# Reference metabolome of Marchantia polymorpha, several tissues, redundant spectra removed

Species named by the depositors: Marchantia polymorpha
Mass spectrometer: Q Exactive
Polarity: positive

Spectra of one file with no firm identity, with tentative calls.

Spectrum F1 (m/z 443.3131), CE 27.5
strong (>30%): 443.316 [C26H44NaO4+ (precursor)]
medium (5-30%): 123.042 [C5H8NaO2+]
weak (<5%): 423.249 192.143 113.993
Annotation: Tentative composition C26H44NaO4+. (p = 0.62)

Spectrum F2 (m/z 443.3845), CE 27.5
strong (>30%): 130.123 [C7H16NO+] 71.050 [C4H7O+]
medium (5-30%): 60.082 [C3H10N+] 282.185
weak (<5%): 121.065 282.137 188.143 435.871
Annotation: Tentative composition C25H51N2O4+. (p = 0.68)

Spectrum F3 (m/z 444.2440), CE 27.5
strong (>30%): 103.039 [C4H7O3+]
medium (5-30%): 87.045 [C4H7O2+] 89.060 [C4H9O2+] 86.097 72.082 70.066 133.086 [C6H13O3+] 203.128 [C10H19O4+] 59.050 [C3H7O+] 84.081 113.060 [C6H9O2+] 147.065 [C6H11O4+] 442.381 81.071 [C6H9+] 149.074 71.087 [C5H11+] 323.336
weak (<5%): 274.302 191.093 [C8H15O5+] 84.045 107.050 [C7H7O+]
Annotation: Ion C18H38NO11+, likely [M+NH4]+ of C18H34O11; structure open. (p = 0.77)

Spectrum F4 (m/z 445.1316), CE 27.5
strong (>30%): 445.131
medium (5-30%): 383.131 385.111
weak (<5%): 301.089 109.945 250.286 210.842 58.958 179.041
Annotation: Tentative composition C17H26NaO12+.

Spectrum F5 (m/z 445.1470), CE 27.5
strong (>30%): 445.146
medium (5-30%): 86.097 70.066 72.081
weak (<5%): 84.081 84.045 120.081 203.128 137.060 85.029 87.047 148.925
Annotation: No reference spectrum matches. No formula scored well. Low-mass fragments fit 120.081 C8H10N+, 86.097 C5H12N+, 85.029 C4H5O2+, 84.081 C5H10N+, 84.045 C4H6NO+, 72.081 C4H10N+, 70.066 C4H8N+. Often a marker: 120.081 (phenylalanine immonium), 86.097 (leucine or isoleucine immonium), 84.081 (lysine or pipecolate immonium); isomers are possible.

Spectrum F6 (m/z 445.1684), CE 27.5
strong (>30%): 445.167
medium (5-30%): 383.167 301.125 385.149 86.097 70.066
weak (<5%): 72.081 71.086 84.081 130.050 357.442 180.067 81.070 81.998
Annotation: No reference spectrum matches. No formula scored well. Losses from the precursor: C2H4O2 to 385.149. Low-mass fragments fit 86.097 C5H12N+, 84.081 C5H10N+, 81.070 C6H9+, 72.081 C4H10N+, 70.066 C4H8N+. Often a marker: 86.097 (leucine or isoleucine immonium), 84.081 (lysine or pipecolate immonium), 70.066 (proline immonium); isomers are possible.

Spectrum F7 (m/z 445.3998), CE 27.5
strong (>30%): 130.123 [C7H16NO+] 71.050 [C4H7O+]
medium (5-30%): 60.082 [C3H10N+]
Annotation: Tentative composition C25H53N2O4+. (p = 0.52)

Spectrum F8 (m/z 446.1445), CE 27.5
strong (>30%): 107.050 [C7H7O+] 382.127 [C18H22O9+•] 271.059 250.087 [C16H12NO2+ (C6H12O7 lost)] 278.081 [C17H12NO3+ (C5H12O6 lost)] 410.124 [C22H20NO7+ (2 H2O lost)] 121.065 [C8H9O+] 186.055 [C11H8NO2+]
medium (5-30%): 322.108 [C19H16NO4+ (C3H8O5 lost)] 378.096 [C18H18O9+•] 146.060 [C9H8NO+] 334.108 [C20H16NO4+ (C2H8O5 lost)] 83.050 [C5H7O+] 249.079 [C16H11NO2+•] 304.098 [C19H14NO3+ (C3H10O6 lost)] 222.091 [C15H12NO+] 133.049 [C5H9O4+] 91.055 [C7H7+] 296.091 298.107 432.505 81.034 [C5H5O+] 228.065 280.094 [C14H16O6+•] 184.075 210.055 [C13H8NO2+] 172.040 [C10H6NO2+]
Annotation: Tentative composition C22H24NO9+. (p = 0.57)

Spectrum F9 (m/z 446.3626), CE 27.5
strong (>30%): 164.071 [C9H10NO2+]
weak (<5%): 137.060 [C8H9O2+] 178.086 91.055 271.060 446.362 [C28H48NO3+ (precursor)] 147.044 149.047 428.348
Annotation: Tentative composition C28H48NO3+. (p = 0.73)

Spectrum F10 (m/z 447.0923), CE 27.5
strong (>30%): 271.060 [C15H11O5+ (C6H8O6 lost)]
weak (<5%): 153.018 [C7H5O4+] 447.092 [C21H19O11+ (precursor)] 119.049 70.066 86.097
Annotation: Ion C21H19O11+, likely [M+H]+ of C21H18O11; structure open. (p = 0.86)

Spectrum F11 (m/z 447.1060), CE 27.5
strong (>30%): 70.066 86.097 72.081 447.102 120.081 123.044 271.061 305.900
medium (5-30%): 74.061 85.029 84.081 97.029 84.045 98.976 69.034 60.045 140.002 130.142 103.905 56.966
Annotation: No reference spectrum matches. Candidate ion formulas, none certain: C17H23N2O10S+ (score 0.30, explains 75%). Low-mass fragments fit 123.044 C7H7O2+, 120.081 C8H10N+, 97.029 C5H5O2+, 86.097 C5H12N+, 85.029 C4H5O2+, 84.081 C5H10N+, 84.045 C4H6NO+, 74.061 C3H8NO+, 72.081 C4H10N+, 70.066 C4H8N+, 60.045 C2H6NO+. Often a marker: 120.081 (phenylalanine immonium), 86.097 (leucine or isoleucine immonium), 84.081 (lysine or pipecolate immonium); isomers are possible.

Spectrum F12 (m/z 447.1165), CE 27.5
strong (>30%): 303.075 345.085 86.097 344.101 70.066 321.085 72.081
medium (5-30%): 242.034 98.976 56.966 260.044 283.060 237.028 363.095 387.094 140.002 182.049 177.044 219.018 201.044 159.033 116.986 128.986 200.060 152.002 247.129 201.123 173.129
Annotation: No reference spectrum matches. No formula scored well. Low-mass fragments fit 173.129 C8H17N2O2+, 86.097 C5H12N+, 72.081 C4H10N+, 70.066 C4H8N+. Often a marker: 86.097 (leucine or isoleucine immonium), 70.066 (proline immonium); isomers are possible.

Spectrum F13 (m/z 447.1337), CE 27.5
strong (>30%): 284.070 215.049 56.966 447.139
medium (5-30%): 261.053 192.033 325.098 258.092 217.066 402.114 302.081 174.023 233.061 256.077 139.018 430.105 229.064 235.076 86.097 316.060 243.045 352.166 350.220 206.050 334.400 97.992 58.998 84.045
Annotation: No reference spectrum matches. No formula scored well. Losses from the precursor: CH3NO to 402.114. Low-mass fragments fit 84.045 C4H6NO+.

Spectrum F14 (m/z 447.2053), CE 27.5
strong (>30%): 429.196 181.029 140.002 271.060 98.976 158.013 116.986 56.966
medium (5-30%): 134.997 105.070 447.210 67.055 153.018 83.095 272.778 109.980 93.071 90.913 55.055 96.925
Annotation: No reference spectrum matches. No formula scored well. Losses from the precursor: H2O to 429.196. Low-mass fragments fit 105.070 C8H9+, 67.055 C5H7+, 55.055 C4H7+.

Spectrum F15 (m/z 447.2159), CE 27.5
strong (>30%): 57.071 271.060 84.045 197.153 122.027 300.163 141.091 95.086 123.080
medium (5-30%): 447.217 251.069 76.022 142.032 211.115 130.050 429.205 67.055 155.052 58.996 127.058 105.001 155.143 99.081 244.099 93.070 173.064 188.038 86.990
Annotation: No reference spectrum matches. No formula scored well. Low-mass fragments fit 155.143 C10H19O+, 141.091 C8H13O2+, 130.050 C5H8NO3+, 123.080 C8H11O+, 99.081 C6H11O+, 95.086 C7H11+, 93.070 C7H9+, 84.045 C4H6NO+, 67.055 C5H7+. Often a marker: 84.045 (glutamate or glutamine fragment); isomers are possible.

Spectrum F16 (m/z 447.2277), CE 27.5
strong (>30%): 105.070 [C8H9+] 234.112 [C13H16NO3+]
medium (5-30%): 122.097 [C8H12N+] 280.133 121.065 [C8H9O+] 447.228 [C27H31N2O4+ (precursor)] 326.138 186.092 [C12H12NO+]
weak (<5%): 271.060 107.050 [C7H7O+] 146.097 103.055 158.097 232.097 79.055 93.070 401.222 130.065 95.050 91.055 160.076 162.092 130.050 144.081 173.084 85.029 156.082 168.081
Annotation: Ion C27H31N2O4+, likely [M+H]+ of C27H30N2O4; structure open. (p = 0.77)

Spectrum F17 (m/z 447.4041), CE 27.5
strong (>30%): 89.060 57.071 [C4H9+] 71.086 [C5H11+] 133.086
medium (5-30%): 195.123 [C8H19O5+] 85.102 [C6H13+] 130.086 83.086 [C6H11+] 97.102 [C7H13+] 69.071 [C5H9+] 107.071 [C4H11O3+] 447.406 [C26H55O5+ (precursor)]
weak (<5%): 151.096 [C6H15O4+] 55.055 [C4H7+] 73.065 177.113 87.045 233.885 111.117 82.990 354.815 70.901
Annotation: [M+H]+ of C26H54O5; a weak lead is 2-[2-[2-(2-octadecoxyethoxy)ethoxy]ethoxy]ethanol, CCCCCCCCCCCCCCCCCCOCCOCCOCCOCCO or something close to it. Class: Organooxygen compounds. (p = 0.53).
Possible structures for C26H54O5 [M+H]+ (probability): 2-[2-[2-(2-octadecoxyethoxy)ethoxy]ethoxy]ethanol, CCCCCCCCCCCCCCCCCCOCCOCCOCCOCCO, p=53% | not listed, p=47%

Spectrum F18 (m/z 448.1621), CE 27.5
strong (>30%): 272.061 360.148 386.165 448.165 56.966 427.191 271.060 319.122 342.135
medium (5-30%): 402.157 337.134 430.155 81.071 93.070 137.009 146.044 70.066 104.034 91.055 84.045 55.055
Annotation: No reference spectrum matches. No formula scored well. Losses from the precursor: CH2O2 to 402.157. Low-mass fragments fit 104.034 C3H6NO3+, 93.070 C7H9+, 91.055 C7H7+, 84.045 C4H6NO+, 81.071 C6H9+. Often a marker: 91.055 (benzyl or tropylium), 84.045 (glutamate or glutamine fragment); isomers are possible.

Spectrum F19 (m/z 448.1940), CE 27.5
strong (>30%): 259.119 448.194 [C19H26N7O6+ (precursor)] 302.124 132.044 [C8H6NO+]
medium (5-30%): 202.097 [C11H12N3O+] 120.045 [C7H6NO+] 406.172 [C18H24N5O6+ (CH2N2 lost)] 126.066 [C5H8N3O+] 151.062 [C6H7N4O+] 230.091 [C10H10N6O+•] 134.060 [C8H8NO+] 111.055 [C5H7N2O+] 301.141 232.108 [C12H14N3O2+] 257.103 216.114 [C12H14N3O+] 284.114 70.066 [C4H8N+]
weak (<5%): 105.034 [C7H5O+] 242.092 [C13H12N3O2+] 168.088 319.150 430.184 56.050 113.071 185.070 251.848 104.050
Annotation: [M+H]+ of C19H25N7O6; a weak lead is NC1=NC2NCC(CNc3ccc(C(=O)NC(CCC(=O)O)C(=O)O)cc3)NC2C(=O)N1 or something close to it. Class: Carboxylic acids and derivatives. (p = 0.51).
Possible structures for C19H25N7O6 [M+H]+ (probability): NC1=NC2NCC(CNc3ccc(C(=O)NC(CCC(=O)O)C(=O)O)cc3)NC2C(=O)N1, p=37% | not listed, p=63%
